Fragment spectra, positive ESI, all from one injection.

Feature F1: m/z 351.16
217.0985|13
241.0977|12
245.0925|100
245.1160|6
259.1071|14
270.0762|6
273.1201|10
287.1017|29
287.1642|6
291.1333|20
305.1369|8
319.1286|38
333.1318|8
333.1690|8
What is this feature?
Likely metal adduct ion. Observed at 6.1 min.

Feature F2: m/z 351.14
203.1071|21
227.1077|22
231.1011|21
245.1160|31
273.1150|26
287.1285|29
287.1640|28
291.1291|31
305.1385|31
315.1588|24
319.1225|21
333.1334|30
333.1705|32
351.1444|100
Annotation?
Likely calcium adduct ion: CaC18H28O2Cl+. Observed at 6.1 min.

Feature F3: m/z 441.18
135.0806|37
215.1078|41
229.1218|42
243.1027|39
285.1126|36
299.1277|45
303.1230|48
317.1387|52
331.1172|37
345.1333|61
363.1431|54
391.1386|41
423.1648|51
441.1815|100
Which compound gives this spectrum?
Likely calcium adduct ion: CaC17H36NO7Cl+. Observed at 6.2 min.

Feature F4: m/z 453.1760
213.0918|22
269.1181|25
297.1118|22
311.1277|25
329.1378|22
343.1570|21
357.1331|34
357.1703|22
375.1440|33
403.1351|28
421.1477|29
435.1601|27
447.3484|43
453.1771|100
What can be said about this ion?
Likely metal adduct ion. Observed at 6.2 min.

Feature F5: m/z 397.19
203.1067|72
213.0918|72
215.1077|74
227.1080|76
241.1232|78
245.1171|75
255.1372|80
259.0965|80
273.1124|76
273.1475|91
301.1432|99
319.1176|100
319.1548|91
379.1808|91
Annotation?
Likely calcium adduct ion: CaC16H36NO5Cl+. Observed at 6.2 min.

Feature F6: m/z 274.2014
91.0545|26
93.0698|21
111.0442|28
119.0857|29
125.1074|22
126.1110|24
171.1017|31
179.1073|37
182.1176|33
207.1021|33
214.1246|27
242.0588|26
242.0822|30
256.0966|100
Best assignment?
Small ions: 171.1017 C9H15O3+, 125.1074 C7H13N2+. Observed at 6.3 min.

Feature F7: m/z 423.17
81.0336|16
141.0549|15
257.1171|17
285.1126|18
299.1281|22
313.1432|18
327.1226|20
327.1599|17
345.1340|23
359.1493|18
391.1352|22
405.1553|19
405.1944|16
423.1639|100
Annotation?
Likely calcium adduct ion: CaC17H34NO6Cl+. Observed at 6.3 min.

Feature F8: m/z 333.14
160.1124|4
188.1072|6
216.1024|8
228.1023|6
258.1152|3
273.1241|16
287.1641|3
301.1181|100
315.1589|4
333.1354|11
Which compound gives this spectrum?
Likely metal adduct ion. Observed at 6.4 min.

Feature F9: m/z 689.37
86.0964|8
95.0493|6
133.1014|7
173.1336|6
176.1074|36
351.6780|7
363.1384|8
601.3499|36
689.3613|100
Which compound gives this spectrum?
Small ions: 133.1014 C10H13+, 95.0493 C6H7O+, 86.0964 C5H12N+. Observed at 6.4 min.

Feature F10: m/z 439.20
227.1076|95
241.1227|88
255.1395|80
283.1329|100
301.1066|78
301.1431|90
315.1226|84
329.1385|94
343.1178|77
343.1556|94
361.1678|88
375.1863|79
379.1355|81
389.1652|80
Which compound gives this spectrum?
Likely calcium adduct ion: CaC18H38NO6Cl+. Observed at 6.4 min.

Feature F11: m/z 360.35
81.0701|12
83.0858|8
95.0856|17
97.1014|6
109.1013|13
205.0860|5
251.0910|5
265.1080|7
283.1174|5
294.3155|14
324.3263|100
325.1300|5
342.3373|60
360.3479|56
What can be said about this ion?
Small ions: 109.1013 C8H13+, 97.1014 C7H13+, 95.0856 C7H11+, 83.0858 C6H11+, 81.0701 C6H9+. Observed at 6.4 min.

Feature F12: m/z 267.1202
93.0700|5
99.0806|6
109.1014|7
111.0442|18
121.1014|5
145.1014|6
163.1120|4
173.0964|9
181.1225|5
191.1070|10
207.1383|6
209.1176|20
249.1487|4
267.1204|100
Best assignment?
Small ions: 121.1014 C9H13+, 111.0442 C6H7O2+, 109.1014 C8H13+, 99.0806 C6H11O+, 93.0700 C7H9+. Observed at 6.5 min.

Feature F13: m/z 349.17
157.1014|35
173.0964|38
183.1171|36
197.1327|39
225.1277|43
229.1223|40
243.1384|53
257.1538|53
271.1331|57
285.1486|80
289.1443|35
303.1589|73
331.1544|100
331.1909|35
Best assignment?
No confident match or formula. Observed at 6.6 min.

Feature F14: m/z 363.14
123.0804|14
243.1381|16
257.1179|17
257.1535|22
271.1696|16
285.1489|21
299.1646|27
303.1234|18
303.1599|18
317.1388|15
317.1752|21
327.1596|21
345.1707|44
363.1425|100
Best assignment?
Small ions: 123.0804 C8H11O+. Observed at 6.7 min.

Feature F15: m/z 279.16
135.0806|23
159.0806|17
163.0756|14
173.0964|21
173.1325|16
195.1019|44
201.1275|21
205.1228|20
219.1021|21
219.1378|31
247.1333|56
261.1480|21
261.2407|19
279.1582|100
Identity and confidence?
Small ions: 173.1325 C13H17+, 135.0806 C9H11O+. Observed at 6.7 min.

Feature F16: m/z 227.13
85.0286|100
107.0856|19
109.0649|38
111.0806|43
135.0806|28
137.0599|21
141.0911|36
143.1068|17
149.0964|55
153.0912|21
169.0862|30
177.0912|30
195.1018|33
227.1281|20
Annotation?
Small ions: 149.0964 C10H13O+, 107.0856 C8H11+. Observed at 6.8 min.

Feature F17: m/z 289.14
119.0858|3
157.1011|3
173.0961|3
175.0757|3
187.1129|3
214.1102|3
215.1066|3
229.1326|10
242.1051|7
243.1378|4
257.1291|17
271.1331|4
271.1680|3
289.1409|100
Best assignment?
Small ions: 119.0858 C9H11+. Observed at 6.8 min.

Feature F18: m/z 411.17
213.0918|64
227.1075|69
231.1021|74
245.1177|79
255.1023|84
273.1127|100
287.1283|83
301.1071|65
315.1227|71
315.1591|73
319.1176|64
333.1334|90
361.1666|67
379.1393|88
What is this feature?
Likely calcium adduct ion: CaC16H34NO6Cl+. Observed at 6.8 min.

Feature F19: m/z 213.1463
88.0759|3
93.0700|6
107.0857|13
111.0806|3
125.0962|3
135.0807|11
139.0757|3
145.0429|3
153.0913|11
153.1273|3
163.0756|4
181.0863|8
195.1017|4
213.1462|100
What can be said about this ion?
No annotation. Observed at 6.9 min.

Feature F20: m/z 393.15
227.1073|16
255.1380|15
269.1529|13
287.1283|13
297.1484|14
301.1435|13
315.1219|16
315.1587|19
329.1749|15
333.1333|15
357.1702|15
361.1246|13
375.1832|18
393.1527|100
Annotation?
Likely calcium adduct ion: CaC15H31NO6S+. This scan alone may not settle the call. Observed at 6.9 min.

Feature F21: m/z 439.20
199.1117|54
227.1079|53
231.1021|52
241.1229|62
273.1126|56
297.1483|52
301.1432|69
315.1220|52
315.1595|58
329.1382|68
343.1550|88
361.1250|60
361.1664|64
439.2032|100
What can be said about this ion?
Likely calcium adduct ion: CaC18H38NO6Cl+. Observed at 7.0 min.

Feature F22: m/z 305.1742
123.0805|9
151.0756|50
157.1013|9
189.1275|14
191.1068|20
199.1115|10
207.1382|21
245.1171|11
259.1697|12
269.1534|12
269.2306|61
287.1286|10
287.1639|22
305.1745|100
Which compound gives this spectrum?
Small ions: 123.0805 C8H11O+. Observed at 7.1 min.

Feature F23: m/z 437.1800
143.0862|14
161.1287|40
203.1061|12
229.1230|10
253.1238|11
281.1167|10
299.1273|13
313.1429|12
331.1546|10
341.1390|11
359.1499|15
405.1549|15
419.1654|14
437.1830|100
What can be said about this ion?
Small ions: 161.1287 C7H17N2O2+, 143.0862 C11H11+. Observed at 7.1 min.

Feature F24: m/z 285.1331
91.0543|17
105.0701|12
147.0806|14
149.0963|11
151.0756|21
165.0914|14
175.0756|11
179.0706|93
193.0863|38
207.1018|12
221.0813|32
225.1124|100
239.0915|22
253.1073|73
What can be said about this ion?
Small ions: 149.0963 C10H13O+, 105.0701 C8H9+, 91.0543 C7H7+. Observed at 7.2 min.

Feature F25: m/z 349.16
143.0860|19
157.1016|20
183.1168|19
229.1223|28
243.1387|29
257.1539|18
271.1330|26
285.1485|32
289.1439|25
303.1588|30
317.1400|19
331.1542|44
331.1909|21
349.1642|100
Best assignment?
Likely calcium adduct ion: CaC14H31NO4S+. Observed at 7.2 min.

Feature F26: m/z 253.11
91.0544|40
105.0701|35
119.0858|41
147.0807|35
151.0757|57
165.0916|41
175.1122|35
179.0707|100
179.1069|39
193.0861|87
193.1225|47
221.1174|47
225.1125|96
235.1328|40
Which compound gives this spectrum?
Small ions: 119.0858 C9H11+, 105.0701 C8H9+, 91.0544 C7H7+. Observed at 7.2 min.

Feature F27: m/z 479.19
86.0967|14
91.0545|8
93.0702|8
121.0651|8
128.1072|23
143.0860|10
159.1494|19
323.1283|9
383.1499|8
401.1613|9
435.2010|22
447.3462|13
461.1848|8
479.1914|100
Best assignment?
Small ions: 159.1494 C8H19N2O+, 143.0860 C11H11+, 128.1072 C7H14NO+, 121.0651 C8H9O+, 93.0702 C7H9+, 91.0545 C7H7+, 86.0967 C5H12N+. Observed at 7.2 min.

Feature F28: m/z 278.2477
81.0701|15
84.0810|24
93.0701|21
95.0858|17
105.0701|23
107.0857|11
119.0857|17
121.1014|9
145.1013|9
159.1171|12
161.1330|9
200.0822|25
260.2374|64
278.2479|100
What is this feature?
Small ions: 161.1330 C12H17+, 121.1014 C9H13+, 119.0857 C9H11+, 107.0857 C8H11+, 105.0701 C8H9+, 95.0858 C7H11+, 93.0701 C7H9+, 84.0810 C5H10N+, 81.0701 C6H9+. Observed at 7.3 min.

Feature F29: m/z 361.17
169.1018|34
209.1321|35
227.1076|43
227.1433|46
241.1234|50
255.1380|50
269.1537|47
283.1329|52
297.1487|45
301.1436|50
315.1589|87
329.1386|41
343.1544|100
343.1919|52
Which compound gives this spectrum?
Likely calcium adduct ion: CaC16H32NO3Cl+. Observed at 7.3 min.

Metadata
Source given for the study: environmental samples
Mass spectrometer: Q Exactive
Sample: extract: PPL solid-phase extraction, methanol elution; latitude and longitude as deposited: 34.85 N, 121.42 W; material: seawater dissolved organic matter; method: C18 reverse phase, positive ESI, Q Exactive
Dataset: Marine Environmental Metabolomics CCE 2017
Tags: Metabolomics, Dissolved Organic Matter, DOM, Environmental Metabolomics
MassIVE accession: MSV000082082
